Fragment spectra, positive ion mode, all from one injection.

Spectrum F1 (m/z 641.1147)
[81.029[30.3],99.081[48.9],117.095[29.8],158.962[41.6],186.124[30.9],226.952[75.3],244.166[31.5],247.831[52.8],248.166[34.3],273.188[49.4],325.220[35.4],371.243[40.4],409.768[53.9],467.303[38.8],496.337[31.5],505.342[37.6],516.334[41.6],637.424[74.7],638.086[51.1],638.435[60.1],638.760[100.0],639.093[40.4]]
Best ion formula, uncertain: C30H25O16+. This scan alone may not settle the call. Some main peaks are unassigned, so the spectrum may be mixed. RT = 9.8 min

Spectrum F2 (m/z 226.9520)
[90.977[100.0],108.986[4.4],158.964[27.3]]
Reads as salt cluster ion (C3H3O6Na4+). RT = 9.3 min

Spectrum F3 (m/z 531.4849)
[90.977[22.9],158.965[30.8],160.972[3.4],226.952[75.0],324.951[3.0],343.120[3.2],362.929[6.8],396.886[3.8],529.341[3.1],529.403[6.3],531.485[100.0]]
Ion formula C32H64N2NaO2+; adduct and structure open. This ion alone may not settle the call. RT = 9.7 min

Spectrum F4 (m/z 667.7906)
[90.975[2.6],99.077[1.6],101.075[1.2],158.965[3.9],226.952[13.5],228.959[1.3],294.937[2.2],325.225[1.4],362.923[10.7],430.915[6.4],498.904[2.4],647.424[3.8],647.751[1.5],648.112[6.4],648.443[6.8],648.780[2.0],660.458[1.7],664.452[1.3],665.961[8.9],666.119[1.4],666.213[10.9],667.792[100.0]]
Reads as inorganic or metal-containing ion. RT = 9.9 min

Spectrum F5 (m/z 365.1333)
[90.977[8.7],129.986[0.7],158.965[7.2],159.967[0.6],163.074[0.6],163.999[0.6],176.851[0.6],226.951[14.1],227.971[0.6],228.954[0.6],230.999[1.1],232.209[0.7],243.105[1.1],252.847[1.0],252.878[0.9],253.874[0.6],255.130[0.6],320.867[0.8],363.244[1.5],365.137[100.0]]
Best ion formula, uncertain: C20H22NaO5+. This scan alone may not settle the call. RT = 9.6 min

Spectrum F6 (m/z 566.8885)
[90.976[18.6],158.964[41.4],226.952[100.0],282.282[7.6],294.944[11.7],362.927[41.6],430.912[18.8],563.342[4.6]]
Reads as inorganic or metal-containing ion. RT = 10.0 min

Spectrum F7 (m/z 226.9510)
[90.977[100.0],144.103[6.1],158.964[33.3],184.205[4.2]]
Reads as salt cluster ion (C3H3O6Na4+). RT = 9.8 min

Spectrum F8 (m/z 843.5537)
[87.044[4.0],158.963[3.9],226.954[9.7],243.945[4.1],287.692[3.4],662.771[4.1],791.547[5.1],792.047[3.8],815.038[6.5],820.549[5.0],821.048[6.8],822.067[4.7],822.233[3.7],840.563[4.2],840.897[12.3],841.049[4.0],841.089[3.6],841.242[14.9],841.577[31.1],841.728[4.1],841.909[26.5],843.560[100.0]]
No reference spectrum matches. No confident formula. Fragments with one fitting formula: 87.044 C4H7O2+. RT = 9.1 min

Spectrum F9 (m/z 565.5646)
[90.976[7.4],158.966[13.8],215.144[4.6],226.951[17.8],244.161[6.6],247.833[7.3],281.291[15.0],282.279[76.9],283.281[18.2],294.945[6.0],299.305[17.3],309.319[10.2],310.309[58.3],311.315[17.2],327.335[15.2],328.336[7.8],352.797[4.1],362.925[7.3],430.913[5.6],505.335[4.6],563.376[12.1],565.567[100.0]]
Likely N-[2-(hexadecanoylamino)ethyl]octadecanamide, CCCCCCCCCCCCCCCCCC(=O)NCCNC(=O)CCCCCCCCCCCCCCC or a close isomer (C36H72N2O2, [M+H]+). Class: Fatty Acyls. RT = 9.0 min.
Structure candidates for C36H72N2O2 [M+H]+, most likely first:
  N-[2-(hexadecanoylamino)ethyl]octadecanamide, CCCCCCCCCCCCCCCCCC(=O)NCCNC(=O)CCCCCCCCCCCCCCC 0.74
  other 0.26
Peak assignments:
  282.279 C18H36NO+
  299.305 C18H39N2O+
  310.309 C20H40NO+
  327.335 C20H43N2O+
  565.567 C36H73N2O2+ precursor

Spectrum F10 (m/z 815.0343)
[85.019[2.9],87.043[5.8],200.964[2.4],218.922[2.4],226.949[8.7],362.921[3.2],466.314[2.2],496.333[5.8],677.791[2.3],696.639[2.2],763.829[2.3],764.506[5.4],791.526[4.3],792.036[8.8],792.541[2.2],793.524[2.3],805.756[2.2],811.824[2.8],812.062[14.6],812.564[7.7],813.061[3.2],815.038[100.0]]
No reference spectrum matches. No confident formula. Fragments with one fitting formula: 87.043 C4H7O2+. RT = 9.0 min

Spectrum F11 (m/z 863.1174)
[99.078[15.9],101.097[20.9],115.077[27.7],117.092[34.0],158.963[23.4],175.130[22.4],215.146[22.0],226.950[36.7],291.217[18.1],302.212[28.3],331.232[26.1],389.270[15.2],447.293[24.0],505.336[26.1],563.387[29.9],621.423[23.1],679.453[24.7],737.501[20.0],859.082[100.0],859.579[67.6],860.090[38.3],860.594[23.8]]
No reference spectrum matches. No confident formula. Fragments with one fitting formula: 101.097 C6H13O+. RT = 9.1 min

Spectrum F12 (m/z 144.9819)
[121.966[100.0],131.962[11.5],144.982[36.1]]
Reads as inorganic or metal-containing ion. RT = 9.9 min

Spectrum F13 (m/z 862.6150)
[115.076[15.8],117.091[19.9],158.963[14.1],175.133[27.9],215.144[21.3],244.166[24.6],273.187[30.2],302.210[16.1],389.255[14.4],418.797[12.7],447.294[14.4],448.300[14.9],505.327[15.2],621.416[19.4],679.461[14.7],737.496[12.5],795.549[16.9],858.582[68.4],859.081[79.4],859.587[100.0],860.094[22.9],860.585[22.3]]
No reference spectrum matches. No confident formula. Fragments with one fitting formula: 117.091 C6H13O2+. RT = 9.1 min

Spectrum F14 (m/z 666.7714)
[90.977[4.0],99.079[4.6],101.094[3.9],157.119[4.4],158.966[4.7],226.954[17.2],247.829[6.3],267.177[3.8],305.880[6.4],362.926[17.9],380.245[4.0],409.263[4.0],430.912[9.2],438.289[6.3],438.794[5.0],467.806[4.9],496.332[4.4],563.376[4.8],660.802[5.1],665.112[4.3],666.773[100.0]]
Reads as inorganic or metal-containing ion. This scan alone may not settle the call. RT = 10.0 min

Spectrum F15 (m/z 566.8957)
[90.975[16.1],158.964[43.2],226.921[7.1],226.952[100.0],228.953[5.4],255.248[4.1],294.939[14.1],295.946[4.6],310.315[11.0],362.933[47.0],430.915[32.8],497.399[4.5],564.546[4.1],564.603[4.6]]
Reads as inorganic or metal-containing ion. RT = 9.8 min

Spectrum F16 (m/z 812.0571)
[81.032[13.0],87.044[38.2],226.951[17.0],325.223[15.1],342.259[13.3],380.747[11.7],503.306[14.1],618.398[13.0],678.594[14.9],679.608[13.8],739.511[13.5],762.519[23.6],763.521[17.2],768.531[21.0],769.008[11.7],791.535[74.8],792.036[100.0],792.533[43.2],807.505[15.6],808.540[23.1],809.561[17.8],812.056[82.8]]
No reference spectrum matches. No confident formula. Fragments with one fitting formula: 87.044 C4H7O2+. RT = 9.0 min

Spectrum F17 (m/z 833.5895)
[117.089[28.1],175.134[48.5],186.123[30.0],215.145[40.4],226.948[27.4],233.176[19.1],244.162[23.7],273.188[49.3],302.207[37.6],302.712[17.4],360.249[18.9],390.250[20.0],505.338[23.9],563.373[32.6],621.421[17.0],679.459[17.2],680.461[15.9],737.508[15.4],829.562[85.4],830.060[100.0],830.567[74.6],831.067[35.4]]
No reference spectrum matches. No confident formula. RT = 9.0 min

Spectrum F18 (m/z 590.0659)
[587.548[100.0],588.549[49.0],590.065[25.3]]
Reads as inorganic or metal-containing ion. This scan alone may not settle the call. RT = 9.0 min

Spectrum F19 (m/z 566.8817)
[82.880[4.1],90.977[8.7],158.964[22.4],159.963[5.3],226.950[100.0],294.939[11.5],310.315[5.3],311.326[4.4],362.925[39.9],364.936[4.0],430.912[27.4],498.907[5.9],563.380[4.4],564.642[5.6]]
Reads as inorganic or metal-containing ion. RT = 9.8 min

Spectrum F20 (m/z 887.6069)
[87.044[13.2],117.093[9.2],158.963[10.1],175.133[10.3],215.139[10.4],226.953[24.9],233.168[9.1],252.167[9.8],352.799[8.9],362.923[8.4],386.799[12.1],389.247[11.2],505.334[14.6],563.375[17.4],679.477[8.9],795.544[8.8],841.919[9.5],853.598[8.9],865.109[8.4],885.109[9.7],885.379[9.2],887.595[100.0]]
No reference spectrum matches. No confident formula. Fragments with one fitting formula: 87.044 C4H7O2+. RT = 9.3 min

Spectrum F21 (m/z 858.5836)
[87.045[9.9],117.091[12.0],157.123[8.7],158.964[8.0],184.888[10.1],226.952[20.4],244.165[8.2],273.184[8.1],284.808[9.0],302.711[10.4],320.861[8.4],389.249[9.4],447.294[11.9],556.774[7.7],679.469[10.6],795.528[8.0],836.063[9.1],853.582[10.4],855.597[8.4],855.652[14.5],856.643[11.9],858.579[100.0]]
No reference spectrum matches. No confident formula. Fragments with one fitting formula: 117.091 C6H13O2+, 87.045 C4H7O2+. RT = 9.1 min

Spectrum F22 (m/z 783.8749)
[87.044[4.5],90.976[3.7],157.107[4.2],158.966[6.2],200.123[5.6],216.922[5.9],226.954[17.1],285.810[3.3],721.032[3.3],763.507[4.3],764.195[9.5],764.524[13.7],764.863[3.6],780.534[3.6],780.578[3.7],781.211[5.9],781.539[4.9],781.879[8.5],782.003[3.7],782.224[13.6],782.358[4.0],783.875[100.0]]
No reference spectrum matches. No confident formula. Fragments with one fitting formula: 157.107 C6H13N4O+, 87.044 C4H7O2+. RT = 9.6 min

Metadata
Source: Homo sapiens
Acquired on: maXis
Run details: material: feces
Study: Danone fermentation study
Accession: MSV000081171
